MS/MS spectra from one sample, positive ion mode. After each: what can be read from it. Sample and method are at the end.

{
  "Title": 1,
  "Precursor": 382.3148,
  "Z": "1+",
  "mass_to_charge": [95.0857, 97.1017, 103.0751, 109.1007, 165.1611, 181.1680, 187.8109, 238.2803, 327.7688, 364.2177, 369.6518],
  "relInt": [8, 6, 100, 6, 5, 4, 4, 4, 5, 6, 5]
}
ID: Small ions: 109.1007 C8H13+, 103.0751 C5H11O2+, 95.0857 C7H11+. No confident formula. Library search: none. Retention time: 24.3 min.

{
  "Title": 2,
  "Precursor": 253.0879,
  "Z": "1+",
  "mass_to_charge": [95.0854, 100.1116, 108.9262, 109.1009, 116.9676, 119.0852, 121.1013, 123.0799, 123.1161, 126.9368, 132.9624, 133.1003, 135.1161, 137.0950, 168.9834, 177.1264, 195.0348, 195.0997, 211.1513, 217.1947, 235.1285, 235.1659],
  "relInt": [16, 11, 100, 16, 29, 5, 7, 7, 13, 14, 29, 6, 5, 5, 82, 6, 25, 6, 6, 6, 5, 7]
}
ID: Small ions: 135.1161 C10H15+, 133.1003 C10H13+, 123.1161 C9H15+, 123.0799 C8H11O+, 121.1013 C9H13+, 119.0852 C9H11+, 109.1009 C8H13+, 95.0854 C7H11+. No confident formula. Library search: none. Retention time: 24.8 min.

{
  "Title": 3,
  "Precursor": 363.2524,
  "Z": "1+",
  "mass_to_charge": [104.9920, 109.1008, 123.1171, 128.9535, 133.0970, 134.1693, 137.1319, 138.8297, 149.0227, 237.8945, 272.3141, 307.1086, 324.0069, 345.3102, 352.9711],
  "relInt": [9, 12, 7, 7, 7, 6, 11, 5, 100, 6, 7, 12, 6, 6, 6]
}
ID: Small ions: 137.1319 C10H17+, 133.0970 C5H13N2O2+, 123.1171 C9H15+, 109.1008 C8H13+. Ranked ion formulas (unconfirmed): C22H35O4+ (score 0.27, explains 40%). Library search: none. Retention time: 25.0 min.

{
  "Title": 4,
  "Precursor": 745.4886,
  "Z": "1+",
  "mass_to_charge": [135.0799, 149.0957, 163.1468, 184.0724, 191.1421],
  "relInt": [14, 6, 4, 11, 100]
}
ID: Small ions: 149.0957 C10H13O+, 135.0799 C9H11O+. No confident formula. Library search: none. Retention time: 25.2 min.

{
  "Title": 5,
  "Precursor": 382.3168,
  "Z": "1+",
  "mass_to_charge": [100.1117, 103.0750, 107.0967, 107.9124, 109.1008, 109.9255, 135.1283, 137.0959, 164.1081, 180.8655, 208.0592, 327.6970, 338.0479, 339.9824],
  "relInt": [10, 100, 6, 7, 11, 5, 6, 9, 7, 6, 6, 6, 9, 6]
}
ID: Small ions: 137.0959 C9H13O+, 109.1008 C8H13+, 103.0750 C5H11O2+, 100.1117 C6H14N+. No confident formula. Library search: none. Retention time: 25.5 min.

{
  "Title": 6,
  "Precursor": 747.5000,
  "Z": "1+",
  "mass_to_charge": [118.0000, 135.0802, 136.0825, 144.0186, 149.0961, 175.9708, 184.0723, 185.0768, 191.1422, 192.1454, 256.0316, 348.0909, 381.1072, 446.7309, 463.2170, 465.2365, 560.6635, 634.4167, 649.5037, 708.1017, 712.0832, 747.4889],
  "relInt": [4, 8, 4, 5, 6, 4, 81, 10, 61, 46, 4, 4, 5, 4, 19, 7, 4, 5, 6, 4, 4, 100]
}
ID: Small ions: 149.0961 C10H13O+, 135.0802 C9H11O+. No confident formula. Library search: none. Retention time: 25.5 min.

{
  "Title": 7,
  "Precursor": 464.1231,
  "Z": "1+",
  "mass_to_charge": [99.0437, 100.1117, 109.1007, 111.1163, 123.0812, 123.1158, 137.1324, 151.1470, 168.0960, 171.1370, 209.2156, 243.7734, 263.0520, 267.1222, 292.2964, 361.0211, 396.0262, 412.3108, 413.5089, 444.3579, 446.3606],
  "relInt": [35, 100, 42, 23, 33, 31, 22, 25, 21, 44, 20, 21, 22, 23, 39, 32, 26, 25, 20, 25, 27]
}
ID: Small ions: 151.1470 C11H19+, 137.1324 C10H17+, 123.1158 C9H15+, 111.1163 C8H15+, 109.1007 C8H13+, 100.1117 C6H14N+, 99.0437 C5H7O2+. No confident formula. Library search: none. Retention time: 25.5 min.

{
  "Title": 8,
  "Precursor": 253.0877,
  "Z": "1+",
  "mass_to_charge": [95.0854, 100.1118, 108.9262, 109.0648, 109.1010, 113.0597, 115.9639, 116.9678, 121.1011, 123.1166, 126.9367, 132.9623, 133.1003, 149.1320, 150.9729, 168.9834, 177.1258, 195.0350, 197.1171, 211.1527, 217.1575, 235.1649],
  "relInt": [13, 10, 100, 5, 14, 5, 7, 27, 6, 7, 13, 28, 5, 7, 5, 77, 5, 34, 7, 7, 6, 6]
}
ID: Small ions: 149.1320 C11H17+, 133.1003 C10H13+, 123.1166 C9H15+, 121.1011 C9H13+, 109.1010 C8H13+, 95.0854 C7H11+. No confident formula. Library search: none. Retention time: 25.8 min.

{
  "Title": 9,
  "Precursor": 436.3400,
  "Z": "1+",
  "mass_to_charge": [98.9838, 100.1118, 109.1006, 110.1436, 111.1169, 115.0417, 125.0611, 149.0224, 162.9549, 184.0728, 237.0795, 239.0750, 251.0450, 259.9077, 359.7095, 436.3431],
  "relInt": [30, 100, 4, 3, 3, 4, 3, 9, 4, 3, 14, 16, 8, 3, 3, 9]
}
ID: Ranked ion formulas (unconfirmed): C26H46NO4+ (score 0.60, explains 42%). If right, neutral C26H45NO4, [M+H]+. Under C26H46NO4+: assigned ions: 149.0224 C8H5O3+, 100.1118 C6H14N+. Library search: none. Retention time: 25.9 min.

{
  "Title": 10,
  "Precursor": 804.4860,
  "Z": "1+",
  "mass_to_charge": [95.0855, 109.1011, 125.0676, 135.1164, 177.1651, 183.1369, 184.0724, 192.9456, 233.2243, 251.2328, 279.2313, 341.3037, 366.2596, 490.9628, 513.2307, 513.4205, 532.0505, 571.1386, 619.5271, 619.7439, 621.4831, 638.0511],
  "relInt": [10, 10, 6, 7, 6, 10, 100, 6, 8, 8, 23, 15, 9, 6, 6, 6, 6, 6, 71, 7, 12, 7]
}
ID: Small ions: 135.1164 C10H15+, 109.1011 C8H13+, 95.0855 C7H11+. No confident formula. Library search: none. Retention time: 26.0 min.

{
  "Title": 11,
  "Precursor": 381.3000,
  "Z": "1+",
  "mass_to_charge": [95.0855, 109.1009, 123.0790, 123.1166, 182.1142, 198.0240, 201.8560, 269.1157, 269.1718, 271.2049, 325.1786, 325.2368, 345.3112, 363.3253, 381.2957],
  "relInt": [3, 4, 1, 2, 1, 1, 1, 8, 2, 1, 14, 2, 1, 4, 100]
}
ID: Small ions: 123.1166 C9H15+, 109.1009 C8H13+, 95.0855 C7H11+. No confident formula. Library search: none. Retention time: 26.0 min.

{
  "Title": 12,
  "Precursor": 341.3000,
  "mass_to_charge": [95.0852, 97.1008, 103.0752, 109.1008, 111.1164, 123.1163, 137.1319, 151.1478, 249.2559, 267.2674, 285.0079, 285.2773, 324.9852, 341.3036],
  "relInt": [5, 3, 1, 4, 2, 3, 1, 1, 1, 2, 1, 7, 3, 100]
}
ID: Small ions: 151.1478 C11H19+, 137.1319 C10H17+, 123.1163 C9H15+, 111.1164 C8H15+, 109.1008 C8H13+, 103.0752 C5H11O2+, 97.1008 C7H13+, 95.0852 C7H11+. No confident formula. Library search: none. Retention time: 26.2 min.

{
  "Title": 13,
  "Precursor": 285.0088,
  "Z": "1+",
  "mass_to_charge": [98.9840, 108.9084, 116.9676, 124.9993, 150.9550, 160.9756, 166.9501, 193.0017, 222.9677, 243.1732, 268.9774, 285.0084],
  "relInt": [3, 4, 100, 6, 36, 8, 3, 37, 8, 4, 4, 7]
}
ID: Reads as inorganic or metal-containing ion. Retention time: 26.6 min.

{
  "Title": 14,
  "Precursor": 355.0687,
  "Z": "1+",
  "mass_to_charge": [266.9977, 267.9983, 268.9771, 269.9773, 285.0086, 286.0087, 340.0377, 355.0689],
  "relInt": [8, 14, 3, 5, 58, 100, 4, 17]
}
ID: Reads as siloxane background ion. This scan alone may not settle the call. Retention time: 26.7 min.

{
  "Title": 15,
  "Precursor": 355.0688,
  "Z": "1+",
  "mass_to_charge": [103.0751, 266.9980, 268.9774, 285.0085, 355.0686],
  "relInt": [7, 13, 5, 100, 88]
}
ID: Reads as siloxane background ion. Retention time: 27.0 min.

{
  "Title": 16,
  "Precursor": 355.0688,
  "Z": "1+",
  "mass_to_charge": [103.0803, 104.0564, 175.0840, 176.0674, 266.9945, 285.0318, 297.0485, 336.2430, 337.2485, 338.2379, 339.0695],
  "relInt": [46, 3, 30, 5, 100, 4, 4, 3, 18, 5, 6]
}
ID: Reads as siloxane background ion. This scan alone may not settle the call. Retention time: 27.0 min.

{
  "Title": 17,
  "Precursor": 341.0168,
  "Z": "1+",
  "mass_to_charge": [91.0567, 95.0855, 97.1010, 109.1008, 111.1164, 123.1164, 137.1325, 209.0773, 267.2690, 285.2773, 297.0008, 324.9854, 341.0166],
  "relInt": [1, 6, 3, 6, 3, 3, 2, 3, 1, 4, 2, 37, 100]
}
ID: Small ions: 137.1325 C10H17+, 123.1164 C9H15+, 111.1164 C8H15+, 109.1008 C8H13+, 97.1010 C7H13+, 95.0855 C7H11+. Ranked ion formulas (unconfirmed): C10H15O9P2+ (score 0.35, explains 55%). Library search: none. Retention time: 27.2 min.

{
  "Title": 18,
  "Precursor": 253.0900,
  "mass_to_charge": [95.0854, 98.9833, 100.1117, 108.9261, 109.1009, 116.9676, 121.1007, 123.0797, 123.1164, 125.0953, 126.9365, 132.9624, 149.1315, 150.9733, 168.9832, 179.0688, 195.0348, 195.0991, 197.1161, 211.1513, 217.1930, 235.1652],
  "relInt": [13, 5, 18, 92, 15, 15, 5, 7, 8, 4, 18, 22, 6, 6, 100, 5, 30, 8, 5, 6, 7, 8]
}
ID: Small ions: 149.1315 C11H17+, 123.1164 C9H15+, 121.1007 C9H13+, 109.1009 C8H13+, 95.0854 C7H11+. No confident formula. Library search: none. Retention time: 27.2 min.

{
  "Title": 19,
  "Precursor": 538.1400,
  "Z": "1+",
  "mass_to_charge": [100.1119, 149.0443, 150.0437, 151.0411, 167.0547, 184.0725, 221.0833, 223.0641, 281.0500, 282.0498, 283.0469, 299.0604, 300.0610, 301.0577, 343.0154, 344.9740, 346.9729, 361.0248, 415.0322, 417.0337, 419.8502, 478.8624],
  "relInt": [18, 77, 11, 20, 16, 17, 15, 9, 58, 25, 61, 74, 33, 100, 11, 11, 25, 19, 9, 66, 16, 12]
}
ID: Small ions: 100.1119 C6H14N+. No confident formula. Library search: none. Retention time: 27.4 min.

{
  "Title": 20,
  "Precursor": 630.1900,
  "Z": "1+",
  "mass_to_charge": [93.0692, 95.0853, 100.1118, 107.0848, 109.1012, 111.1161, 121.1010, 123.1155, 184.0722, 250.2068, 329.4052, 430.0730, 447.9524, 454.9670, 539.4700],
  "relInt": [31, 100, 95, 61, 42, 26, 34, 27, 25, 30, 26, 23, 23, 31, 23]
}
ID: Small ions: 121.1010 C9H13+, 111.1161 C8H15+, 109.1012 C8H13+, 107.0848 C8H11+, 100.1118 C6H14N+, 95.0853 C7H11+, 93.0692 C7H9+. Ranked ion formulas (unconfirmed): C32H33NNaO11+ (score 0.16, explains 66%). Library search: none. Retention time: 27.5 min.

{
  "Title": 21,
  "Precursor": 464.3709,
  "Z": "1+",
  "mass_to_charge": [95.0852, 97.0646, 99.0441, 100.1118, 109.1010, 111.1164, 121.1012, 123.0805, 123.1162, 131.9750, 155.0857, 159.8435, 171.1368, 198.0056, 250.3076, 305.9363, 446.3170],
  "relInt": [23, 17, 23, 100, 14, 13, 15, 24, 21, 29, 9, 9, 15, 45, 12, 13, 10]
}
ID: Best ion formula, uncertain: C28H50NO4+. This scan alone may not settle the call. Retention time: 27.6 min.
Peak formulas, by exact mass: 171.1368: C10H19O2+; 155.0857: C12H11+; 123.1162: C9H15+; 123.0805: C8H11O+; 121.1012: C9H13+; 111.1164: C8H15+; 109.1010: C8H13+; 100.1118: C6H14N+; 99.0441: C5H7O2+; 97.0646: C6H9O+; 95.0852: C7H11+

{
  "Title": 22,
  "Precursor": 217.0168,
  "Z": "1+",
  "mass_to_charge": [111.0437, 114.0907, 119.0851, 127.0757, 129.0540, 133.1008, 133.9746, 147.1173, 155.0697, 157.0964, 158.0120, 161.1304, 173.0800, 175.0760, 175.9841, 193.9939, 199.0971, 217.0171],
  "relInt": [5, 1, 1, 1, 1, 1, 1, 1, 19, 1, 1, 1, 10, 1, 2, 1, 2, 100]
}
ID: Small ions: 111.0437 C6H7O2+. No confident formula. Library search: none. Retention time: 27.7 min.

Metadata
Sample origin: Mus musculus
MS platform: LTQ Orbitrap Velos
Preparation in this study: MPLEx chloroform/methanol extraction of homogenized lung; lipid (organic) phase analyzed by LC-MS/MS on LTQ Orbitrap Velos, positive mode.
This injection: material: lung; method: lipidomics LC-MS/MS positive mode, LTQ Orbitrap Velos; treatment: mock infection (PBS); time: 4 days
Data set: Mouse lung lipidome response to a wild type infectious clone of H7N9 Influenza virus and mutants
Tags: omics, lipidomics, H7N9
